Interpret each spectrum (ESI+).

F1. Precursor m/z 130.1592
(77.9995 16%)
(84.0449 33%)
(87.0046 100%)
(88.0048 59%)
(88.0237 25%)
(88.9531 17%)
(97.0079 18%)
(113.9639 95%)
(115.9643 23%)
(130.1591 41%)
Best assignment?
Best ion formula, uncertain: C8H20N+. This scan alone may not settle the call. Some main peaks are unassigned, so the spectrum may be mixed. Eluted at 4.3 min.

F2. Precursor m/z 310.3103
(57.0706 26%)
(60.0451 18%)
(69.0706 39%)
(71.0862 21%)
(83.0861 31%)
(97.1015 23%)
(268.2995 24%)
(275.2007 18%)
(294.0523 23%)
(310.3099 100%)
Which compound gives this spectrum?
Best ion formula, uncertain: C20H40NO+. Confidence 0.83. Eluted at 5.2 min.
Peak formulas, by exact mass: 310.3099: C20H40NO+ (precursor) | 268.2995: C18H38N+ | 97.1015: C7H13+ | 83.0861: C6H11+ | 71.0862: C5H11+ | 69.0706: C5H9+ | 60.0451: C2H6NO+ | 57.0706: C4H9+

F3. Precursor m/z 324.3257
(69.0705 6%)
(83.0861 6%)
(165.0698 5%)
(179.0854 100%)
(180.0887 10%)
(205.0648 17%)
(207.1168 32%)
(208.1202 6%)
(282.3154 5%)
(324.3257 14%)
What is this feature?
Best ion formula, uncertain: C21H42NO+. This scan alone may not settle the call. Some main peaks are unassigned, so the spectrum may be mixed. Eluted at 5.4 min.

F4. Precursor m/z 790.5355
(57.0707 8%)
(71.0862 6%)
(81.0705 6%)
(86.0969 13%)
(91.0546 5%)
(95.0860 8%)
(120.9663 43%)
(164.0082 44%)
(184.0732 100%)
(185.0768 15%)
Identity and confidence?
Best ion formula, uncertain: C43H78NNaO8P+. Confidence 0.58. Eluted at 8.2 min.
Peak formulas, by exact mass: 164.0082: C2H8NNaO4P+ | 95.0860: C7H11+ | 91.0546: C7H7+ | 86.0969: C5H12N+ | 81.0705: C6H9+ | 71.0862: C5H11+ | 57.0707: C4H9+

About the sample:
Sample origin: Homo sapiens
Acquired on: Q Exactive
Study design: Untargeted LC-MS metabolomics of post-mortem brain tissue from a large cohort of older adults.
This injection: material: brain tissue
Project: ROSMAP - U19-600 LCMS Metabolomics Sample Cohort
